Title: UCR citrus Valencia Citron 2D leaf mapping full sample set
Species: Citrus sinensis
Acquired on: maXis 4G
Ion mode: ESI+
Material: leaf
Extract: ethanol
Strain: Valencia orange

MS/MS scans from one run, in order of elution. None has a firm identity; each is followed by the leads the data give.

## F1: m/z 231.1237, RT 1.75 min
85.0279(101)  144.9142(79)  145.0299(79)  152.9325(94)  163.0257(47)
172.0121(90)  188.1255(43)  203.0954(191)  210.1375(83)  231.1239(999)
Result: Tentative composition C12H15N4O+. A better scan would help confirm this.

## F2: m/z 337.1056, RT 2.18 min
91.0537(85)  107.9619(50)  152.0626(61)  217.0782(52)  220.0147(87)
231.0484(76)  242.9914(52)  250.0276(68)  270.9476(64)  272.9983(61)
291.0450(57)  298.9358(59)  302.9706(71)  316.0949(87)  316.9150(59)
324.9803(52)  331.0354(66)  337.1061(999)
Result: Tentative composition C20H17O5+. May be an in-source fragment.

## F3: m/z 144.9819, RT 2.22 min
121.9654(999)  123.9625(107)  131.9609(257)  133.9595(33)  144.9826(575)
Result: Likely inorganic or metal-containing ion. Confidence 0.80.
